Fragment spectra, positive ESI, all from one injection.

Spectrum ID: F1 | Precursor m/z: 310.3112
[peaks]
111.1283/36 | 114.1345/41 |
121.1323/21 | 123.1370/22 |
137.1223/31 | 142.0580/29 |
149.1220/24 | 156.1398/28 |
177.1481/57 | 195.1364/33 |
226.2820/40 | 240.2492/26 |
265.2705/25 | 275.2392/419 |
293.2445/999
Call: Best ion formula, uncertain: C20H40NO+. This scan alone may not settle the call. Some main peaks are unassigned, so the spectrum may be mixed. Observed at 682 s.

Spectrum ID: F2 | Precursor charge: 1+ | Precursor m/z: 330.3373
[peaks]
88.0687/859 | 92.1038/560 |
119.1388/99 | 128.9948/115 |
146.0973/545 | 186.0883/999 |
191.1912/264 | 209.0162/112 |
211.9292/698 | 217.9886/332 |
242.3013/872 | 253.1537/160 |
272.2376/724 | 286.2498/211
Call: Best ion formula, uncertain: C20H44NO2+. Some main peaks are unassigned, so the spectrum may be mixed. Observed at 683 s.

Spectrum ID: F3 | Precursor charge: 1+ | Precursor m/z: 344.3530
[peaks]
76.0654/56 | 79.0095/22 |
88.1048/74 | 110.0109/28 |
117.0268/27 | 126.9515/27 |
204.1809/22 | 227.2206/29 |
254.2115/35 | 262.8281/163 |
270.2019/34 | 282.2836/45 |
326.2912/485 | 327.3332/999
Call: Best ion formula, uncertain: C21H46NO2+. Some main peaks are unassigned, so the spectrum may be mixed. Observed at 683 s.

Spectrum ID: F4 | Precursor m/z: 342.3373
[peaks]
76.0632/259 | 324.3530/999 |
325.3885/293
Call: Best ion formula, uncertain: C21H44NO2+. Some main peaks are unassigned, so the spectrum may be mixed. Observed at 684 s.

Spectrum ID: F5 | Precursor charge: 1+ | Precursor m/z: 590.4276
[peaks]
117.9810/52 | 119.1538/52 |
121.0648/270 C8H9O+ | 133.0861/999 |
147.0812/87 C10H11O+ | 148.9778/51 |
165.0914/344 C10H13O2+ | 176.0953/55 |
177.0061/50 | 177.1133/204 |
183.7944/58 | 185.1646/52 |
186.0538/55 | 209.1193/211 |
211.1335/59 C12H19O3+ | 247.2061/450 C17H27O+ |
268.8724/49 | 291.2323/511 C19H31O2+ |
322.9239/57 | 342.6513/56 |
379.7164/58 | 396.0176/91 |
456.9066/80 | 491.4498/57 |
513.1607/112
Call: Tentatively CCCCCCCCCc1ccc(OCCOCCOCCOCCOCCOCCOCCOCCO)cc1 or a related isomer (C31H56O9, [M+NH4]+). Observed at 684 s.
Possible structures for C31H56O9 [M+NH4]+ (probability): 33% CCCCCCCCCc1ccc(OCCOCCOCCOCCOCCOCCOCCOCCO)cc1 | 4% CCC(C)CCC(CC)c1ccc(OCCOCCOCCOCCOCCOCCOCCOCCO)cc1 | 4% CCCCCCC(C)(C)c1ccc(OCCOCCOCCOCCOCCOCCOCCOCCO)cc1 | 3% CCCCC(CCCC)c1ccc(OCCOCCOCCOCCOCCOCCOCCOCCO)cc1 | 56% not listed

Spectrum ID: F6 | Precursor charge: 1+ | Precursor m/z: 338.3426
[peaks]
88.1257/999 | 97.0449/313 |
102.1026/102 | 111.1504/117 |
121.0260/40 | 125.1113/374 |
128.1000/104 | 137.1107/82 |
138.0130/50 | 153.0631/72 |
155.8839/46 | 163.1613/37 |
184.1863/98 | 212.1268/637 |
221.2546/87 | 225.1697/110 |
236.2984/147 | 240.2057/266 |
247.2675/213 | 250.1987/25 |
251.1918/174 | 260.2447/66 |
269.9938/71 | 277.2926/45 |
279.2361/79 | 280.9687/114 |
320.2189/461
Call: Best ion formula, uncertain: C22H44NO+. This scan alone may not settle the call. Some main peaks are unassigned, so the spectrum may be mixed. Observed at 686 s.

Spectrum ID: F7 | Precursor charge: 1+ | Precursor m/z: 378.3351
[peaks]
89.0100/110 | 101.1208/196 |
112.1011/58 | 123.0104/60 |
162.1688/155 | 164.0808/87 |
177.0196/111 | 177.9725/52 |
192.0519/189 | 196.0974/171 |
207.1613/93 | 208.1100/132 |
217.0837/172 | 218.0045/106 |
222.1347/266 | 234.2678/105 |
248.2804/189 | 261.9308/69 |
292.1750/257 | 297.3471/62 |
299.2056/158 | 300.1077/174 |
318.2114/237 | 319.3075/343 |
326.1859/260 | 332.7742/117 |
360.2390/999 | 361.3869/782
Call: Best ion formula, uncertain: C22H45NNaO2+. Another ion of the same compound would help confirm this. Some main peaks are unassigned, so the spectrum may be mixed. Observed at 689 s.

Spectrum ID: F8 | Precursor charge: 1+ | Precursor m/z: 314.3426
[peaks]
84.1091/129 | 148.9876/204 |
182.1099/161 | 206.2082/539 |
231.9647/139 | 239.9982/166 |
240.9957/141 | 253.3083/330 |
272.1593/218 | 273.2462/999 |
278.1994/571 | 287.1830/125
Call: Best ion formula, uncertain: C20H44NO+. This scan alone may not settle the call. Some main peaks are unassigned, so the spectrum may be mixed. Observed at 689 s.

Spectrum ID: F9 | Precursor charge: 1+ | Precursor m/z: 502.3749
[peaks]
121.0650/344 C8H9O+ | 128.9538/56 |
128.9807/53 | 133.0862/999 |
147.0819/68 | 149.0968/109 C10H13O+ |
153.0833/54 | 158.8903/56 |
165.0914/498 C10H13O2+ | 177.1116/216 |
209.1185/207 C12H17O3+ | 234.0981/48 C9H16NO6+ |
240.1257/50 | 247.2061/439 C17H27O+ |
249.2187/57 | 271.1565/52 |
273.0049/61 | 275.2946/53 |
291.2325/617 | 315.1791/50 |
327.2750/59 | 351.8872/56 |
359.2081/282 C18H31O7+ loss of C9H21N
Call: Tentatively CCCCCCCCCc1ccc(OCCOCCOCCOCCOCCOCCO)cc1 or a related isomer (C27H48O7, [M+NH4]+). Class: Benzene and substituted derivatives. Observed at 691 s.
Possible structures for C27H48O7 [M+NH4]+ (probability): 37% CCCCCCCCCc1ccc(OCCOCCOCCOCCOCCOCCO)cc1 | 29% CCCCCCC(C)(C)c1ccc(OCCOCCOCCOCCOCCOCCO)cc1 | 4% CCC(C)CCC(CC)c1ccc(OCCOCCOCCOCCOCCOCCO)cc1 | 30% not listed

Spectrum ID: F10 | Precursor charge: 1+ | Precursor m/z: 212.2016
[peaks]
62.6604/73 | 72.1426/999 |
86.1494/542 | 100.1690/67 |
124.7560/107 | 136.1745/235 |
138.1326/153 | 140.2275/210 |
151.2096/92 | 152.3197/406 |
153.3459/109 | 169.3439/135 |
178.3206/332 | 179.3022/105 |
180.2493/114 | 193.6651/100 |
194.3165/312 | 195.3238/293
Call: Best ion formula, uncertain: C13H26NO+. This scan alone may not settle the call. Some main peaks are unassigned, so the spectrum may be mixed. Observed at 697 s.

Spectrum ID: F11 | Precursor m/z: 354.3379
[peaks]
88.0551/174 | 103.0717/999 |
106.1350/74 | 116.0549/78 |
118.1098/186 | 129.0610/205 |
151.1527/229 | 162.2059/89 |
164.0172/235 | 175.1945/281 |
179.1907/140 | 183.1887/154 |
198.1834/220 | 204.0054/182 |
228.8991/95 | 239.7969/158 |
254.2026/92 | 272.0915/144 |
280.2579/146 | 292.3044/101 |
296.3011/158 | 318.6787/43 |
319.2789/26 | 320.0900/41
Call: Best ion formula, uncertain: C22H44NO2+. This scan alone may not settle the call. Some main peaks are unassigned, so the spectrum may be mixed. Observed at 699 s.

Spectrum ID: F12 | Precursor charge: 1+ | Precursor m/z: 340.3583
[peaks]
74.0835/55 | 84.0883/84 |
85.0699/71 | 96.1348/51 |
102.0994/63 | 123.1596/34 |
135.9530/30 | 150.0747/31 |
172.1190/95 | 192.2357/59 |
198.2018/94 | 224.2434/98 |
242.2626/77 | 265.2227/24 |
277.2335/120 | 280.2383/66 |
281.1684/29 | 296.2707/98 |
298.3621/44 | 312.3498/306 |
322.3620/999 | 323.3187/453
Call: Best ion formula, uncertain: C22H46NO+. This scan alone may not settle the call. Some main peaks are unassigned, so the spectrum may be mixed. Observed at 701 s.

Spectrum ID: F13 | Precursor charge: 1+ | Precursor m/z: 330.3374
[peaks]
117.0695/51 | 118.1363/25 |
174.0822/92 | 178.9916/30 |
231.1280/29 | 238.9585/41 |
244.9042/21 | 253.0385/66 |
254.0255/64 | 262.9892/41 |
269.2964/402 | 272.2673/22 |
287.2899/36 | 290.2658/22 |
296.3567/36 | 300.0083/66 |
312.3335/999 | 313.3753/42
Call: Best ion formula, uncertain: C20H44NO2+. Some main peaks are unassigned, so the spectrum may be mixed. Observed at 703 s.

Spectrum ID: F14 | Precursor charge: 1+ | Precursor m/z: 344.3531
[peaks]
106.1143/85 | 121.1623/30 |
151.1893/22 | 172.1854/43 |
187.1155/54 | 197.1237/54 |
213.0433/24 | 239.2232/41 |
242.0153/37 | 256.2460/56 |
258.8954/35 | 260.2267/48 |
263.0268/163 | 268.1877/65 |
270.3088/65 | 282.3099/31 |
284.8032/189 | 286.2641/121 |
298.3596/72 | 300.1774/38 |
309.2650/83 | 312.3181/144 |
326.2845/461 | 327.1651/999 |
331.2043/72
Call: Best ion formula, uncertain: C21H46NO2+. Some main peaks are unassigned, so the spectrum may be mixed. Observed at 704 s.

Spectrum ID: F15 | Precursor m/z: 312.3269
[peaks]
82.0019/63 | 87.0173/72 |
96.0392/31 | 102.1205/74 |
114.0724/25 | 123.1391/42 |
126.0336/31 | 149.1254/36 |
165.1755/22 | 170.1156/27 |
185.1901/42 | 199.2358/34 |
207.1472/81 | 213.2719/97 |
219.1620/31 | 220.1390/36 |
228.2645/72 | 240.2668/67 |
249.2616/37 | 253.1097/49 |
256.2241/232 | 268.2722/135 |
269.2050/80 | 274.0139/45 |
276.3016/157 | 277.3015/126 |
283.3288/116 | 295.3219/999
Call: Best ion formula, uncertain: C20H42NO+. This scan alone may not settle the call. Observed at 705 s.

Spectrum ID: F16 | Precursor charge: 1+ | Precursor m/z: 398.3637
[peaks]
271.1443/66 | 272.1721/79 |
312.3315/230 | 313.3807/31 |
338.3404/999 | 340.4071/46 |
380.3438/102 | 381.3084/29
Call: Best ion formula, uncertain: C24H48NO3+. This scan alone may not settle the call. Observed at 707 s.

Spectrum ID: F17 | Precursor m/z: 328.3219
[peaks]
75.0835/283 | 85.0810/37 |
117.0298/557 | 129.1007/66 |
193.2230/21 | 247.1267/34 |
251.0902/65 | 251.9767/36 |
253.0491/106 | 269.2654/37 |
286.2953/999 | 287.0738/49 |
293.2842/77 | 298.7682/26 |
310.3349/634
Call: Best ion formula, uncertain: C20H42NO2+. Some main peaks are unassigned, so the spectrum may be mixed. Observed at 707 s.

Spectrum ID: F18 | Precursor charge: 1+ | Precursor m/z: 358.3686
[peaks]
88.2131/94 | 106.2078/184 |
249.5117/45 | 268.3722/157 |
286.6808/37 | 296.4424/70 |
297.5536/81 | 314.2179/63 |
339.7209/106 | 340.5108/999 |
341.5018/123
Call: Best ion formula, uncertain: C22H48NO2+. This scan alone may not settle the call. Observed at 711 s.

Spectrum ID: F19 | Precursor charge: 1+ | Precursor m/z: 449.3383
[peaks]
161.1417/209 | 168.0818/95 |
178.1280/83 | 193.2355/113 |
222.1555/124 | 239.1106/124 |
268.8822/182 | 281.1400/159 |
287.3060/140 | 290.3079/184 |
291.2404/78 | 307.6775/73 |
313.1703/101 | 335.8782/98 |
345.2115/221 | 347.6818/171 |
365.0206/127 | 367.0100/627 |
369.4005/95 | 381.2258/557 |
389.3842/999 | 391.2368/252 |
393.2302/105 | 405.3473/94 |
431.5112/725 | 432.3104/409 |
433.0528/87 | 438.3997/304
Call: Best ion formula, uncertain: C26H45N2O4+. Some main peaks are unassigned, so the spectrum may be mixed. Observed at 711 s.

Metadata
Sample origin: Homo sapiens
Instrument: LTQ Orbitrap Velos
Material: cells
Time: 48 h
Strain: HEK293T
Treatment: viral protein E plasmid
Dataset: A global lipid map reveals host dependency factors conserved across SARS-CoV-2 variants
